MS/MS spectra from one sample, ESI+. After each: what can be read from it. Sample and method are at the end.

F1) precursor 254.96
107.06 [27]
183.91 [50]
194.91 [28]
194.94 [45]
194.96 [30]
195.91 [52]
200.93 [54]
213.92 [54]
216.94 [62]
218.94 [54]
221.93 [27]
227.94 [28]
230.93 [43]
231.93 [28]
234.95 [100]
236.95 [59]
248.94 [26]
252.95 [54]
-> Likely inorganic or metal-containing ion. Estimated probability 0.65. Elutes at 1.6 min.

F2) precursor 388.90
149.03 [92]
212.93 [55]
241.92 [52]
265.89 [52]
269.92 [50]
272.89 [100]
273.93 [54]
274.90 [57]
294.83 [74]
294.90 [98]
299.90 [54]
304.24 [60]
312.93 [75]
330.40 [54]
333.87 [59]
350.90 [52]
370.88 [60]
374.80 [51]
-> Likely inorganic or metal-containing ion. Estimated probability 0.65. Elutes at 1.6 min.

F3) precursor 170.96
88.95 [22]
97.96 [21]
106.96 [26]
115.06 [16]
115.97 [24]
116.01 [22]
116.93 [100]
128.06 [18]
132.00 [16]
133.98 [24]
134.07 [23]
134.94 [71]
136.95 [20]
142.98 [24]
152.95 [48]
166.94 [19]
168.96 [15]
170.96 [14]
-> Likely inorganic or metal-containing ion. Estimated probability 0.80. Elutes at 1.6 min.

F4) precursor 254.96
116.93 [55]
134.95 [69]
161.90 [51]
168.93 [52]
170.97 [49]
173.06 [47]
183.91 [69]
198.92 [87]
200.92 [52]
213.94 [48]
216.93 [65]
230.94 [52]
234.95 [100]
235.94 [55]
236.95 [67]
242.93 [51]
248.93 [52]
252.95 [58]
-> Likely inorganic or metal-containing ion. Estimated probability 0.65. Elutes at 1.7 min.

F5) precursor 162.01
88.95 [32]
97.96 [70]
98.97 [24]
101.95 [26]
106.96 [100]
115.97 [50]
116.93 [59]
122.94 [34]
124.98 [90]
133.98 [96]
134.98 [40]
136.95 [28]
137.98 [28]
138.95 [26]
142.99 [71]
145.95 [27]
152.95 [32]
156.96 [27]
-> Likely inorganic or metal-containing ion. Estimated probability 0.80. Elutes at 1.7 min.

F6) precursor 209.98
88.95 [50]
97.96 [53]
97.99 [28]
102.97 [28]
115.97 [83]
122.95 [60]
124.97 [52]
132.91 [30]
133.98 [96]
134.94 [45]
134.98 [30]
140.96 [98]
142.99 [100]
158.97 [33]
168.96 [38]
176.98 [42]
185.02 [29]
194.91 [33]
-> Likely inorganic or metal-containing ion. Estimated probability 0.65. Elutes at 1.7 min.

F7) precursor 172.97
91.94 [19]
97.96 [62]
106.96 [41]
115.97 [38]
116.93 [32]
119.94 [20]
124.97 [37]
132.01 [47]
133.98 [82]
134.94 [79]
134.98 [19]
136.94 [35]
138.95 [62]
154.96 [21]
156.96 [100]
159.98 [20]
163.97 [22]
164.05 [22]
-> Likely inorganic or metal-containing ion. Estimated probability 0.65. Elutes at 1.7 min.

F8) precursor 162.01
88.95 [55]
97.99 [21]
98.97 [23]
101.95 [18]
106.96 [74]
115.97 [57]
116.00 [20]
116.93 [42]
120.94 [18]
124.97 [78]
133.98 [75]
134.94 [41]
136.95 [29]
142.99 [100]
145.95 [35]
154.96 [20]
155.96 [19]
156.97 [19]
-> Likely inorganic or metal-containing ion. This scan alone may not settle the call. Estimated probability 0.78. Elutes at 1.7 min.

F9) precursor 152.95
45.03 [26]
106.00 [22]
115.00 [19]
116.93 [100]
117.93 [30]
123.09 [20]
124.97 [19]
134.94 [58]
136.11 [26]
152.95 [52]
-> Likely inorganic or metal-containing ion. Estimated probability 0.80. Elutes at 1.7 min.

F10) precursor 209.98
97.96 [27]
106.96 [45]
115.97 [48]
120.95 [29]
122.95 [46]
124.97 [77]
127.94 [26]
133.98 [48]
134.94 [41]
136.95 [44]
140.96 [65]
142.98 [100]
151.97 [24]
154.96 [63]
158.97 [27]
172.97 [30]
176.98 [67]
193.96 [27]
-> Likely inorganic or metal-containing ion. Estimated probability 0.65. Elutes at 1.7 min.

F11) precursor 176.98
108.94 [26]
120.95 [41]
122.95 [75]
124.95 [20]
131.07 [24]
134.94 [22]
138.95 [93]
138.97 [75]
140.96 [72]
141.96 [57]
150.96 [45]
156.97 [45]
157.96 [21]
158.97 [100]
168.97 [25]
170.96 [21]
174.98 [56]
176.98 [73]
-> Likely inorganic or metal-containing ion. Estimated probability 0.80. Elutes at 1.7 min.

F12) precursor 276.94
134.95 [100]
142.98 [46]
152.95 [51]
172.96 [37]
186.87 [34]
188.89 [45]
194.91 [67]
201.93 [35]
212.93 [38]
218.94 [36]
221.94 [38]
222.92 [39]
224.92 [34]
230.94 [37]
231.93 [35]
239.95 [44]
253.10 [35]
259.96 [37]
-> Likely inorganic or metal-containing ion. Estimated probability 0.65. Elutes at 1.8 min.

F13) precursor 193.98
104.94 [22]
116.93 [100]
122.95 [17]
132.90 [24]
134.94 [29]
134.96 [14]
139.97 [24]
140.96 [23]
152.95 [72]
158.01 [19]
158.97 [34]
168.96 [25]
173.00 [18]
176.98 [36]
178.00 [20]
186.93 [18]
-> Likely inorganic or metal-containing ion. Estimated probability 0.65. Elutes at 1.8 min.

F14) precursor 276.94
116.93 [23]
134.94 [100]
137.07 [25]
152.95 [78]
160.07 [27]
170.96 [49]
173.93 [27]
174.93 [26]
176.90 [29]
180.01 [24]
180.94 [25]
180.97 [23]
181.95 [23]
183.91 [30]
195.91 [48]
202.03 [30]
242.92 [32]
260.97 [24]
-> Likely inorganic or metal-containing ion. Estimated probability 0.65. Elutes at 1.8 min.

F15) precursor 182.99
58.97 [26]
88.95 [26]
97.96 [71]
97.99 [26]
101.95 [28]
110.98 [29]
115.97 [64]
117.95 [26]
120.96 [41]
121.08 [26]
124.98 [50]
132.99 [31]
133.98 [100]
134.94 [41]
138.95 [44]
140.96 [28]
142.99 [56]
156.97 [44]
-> Likely inorganic or metal-containing ion. Estimated probability 0.65. Elutes at 1.8 min.

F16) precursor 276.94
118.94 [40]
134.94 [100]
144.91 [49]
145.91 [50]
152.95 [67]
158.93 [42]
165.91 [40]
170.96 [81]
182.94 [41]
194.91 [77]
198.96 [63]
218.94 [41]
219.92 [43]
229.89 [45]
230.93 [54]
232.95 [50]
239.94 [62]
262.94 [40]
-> Likely inorganic or metal-containing ion. Estimated probability 0.65. Elutes at 1.9 min.

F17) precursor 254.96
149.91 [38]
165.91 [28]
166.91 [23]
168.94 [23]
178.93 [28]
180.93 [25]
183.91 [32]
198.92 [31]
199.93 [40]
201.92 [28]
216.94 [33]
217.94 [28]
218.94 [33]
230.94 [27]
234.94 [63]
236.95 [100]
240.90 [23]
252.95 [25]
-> Likely inorganic or metal-containing ion. Estimated probability 0.65. Elutes at 1.9 min.

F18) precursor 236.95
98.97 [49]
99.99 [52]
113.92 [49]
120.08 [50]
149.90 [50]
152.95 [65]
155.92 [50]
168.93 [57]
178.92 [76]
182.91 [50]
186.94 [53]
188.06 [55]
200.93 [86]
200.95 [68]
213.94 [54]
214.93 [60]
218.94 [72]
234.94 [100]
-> Likely inorganic or metal-containing ion. Estimated probability 0.65. Elutes at 1.9 min.

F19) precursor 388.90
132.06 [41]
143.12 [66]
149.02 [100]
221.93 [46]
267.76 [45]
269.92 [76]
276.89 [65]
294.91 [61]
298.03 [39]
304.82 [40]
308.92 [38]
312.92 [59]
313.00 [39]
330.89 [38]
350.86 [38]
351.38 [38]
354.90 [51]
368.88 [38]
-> Likely inorganic or metal-containing ion. Estimated probability 0.65. Elutes at 1.9 min.

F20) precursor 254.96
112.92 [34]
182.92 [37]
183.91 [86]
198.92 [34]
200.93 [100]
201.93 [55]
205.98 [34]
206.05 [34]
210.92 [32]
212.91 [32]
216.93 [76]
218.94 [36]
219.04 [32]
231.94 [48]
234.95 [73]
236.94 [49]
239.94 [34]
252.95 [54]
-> Likely inorganic or metal-containing ion. Estimated probability 0.65. Elutes at 1.9 min.

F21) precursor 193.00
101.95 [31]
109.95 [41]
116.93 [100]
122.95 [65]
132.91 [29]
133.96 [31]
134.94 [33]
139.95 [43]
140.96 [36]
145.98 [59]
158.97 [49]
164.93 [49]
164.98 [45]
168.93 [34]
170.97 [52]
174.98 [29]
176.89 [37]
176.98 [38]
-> Likely inorganic or metal-containing ion. Estimated probability 0.65. Elutes at 1.9 min.

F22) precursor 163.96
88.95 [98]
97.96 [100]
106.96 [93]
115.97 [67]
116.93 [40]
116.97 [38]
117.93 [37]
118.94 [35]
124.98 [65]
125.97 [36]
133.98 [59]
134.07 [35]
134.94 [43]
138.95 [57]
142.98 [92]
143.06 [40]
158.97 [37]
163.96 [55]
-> Likely inorganic or metal-containing ion. Estimated probability 0.65. Elutes at 1.9 min.

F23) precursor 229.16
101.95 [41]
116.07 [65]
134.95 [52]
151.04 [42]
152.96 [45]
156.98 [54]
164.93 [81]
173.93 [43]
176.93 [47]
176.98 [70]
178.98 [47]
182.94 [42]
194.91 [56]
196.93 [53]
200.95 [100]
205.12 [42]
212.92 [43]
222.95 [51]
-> Tentative composition C11H21N2O3+. This spectrum alone may not be enough to confirm it. Elutes at 1.9 min.

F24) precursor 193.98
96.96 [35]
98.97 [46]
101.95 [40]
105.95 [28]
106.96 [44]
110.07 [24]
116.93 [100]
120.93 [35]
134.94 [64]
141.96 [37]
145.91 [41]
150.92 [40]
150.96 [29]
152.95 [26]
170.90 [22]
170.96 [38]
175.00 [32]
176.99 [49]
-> Likely inorganic or metal-containing ion. Estimated probability 0.65. Elutes at 2.0 min.

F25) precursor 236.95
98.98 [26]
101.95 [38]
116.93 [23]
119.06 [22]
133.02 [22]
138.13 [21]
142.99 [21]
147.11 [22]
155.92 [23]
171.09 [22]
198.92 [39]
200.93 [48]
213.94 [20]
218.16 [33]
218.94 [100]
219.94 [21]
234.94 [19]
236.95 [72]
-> Likely inorganic or metal-containing ion. Estimated probability 0.65. Elutes at 2.0 min.

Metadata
Source: Homo sapiens
Mass spectrometer: maXis
Preparation in this study: Sputum extracted sequentially with ethyl acetate then methanol, dried and redissolved in methanol. Bruker maXis qTOF, water/acetonitrile gradient with 0.1% formic acid, 840 s run, positive ion data-dependent MS/MS.
This injection: extract: ethyl acetate then methanol; method: Bruker maXis qTOF, positive mode, LC-MS/MS; clinical group: cystic fibrosis; material: sputum
Data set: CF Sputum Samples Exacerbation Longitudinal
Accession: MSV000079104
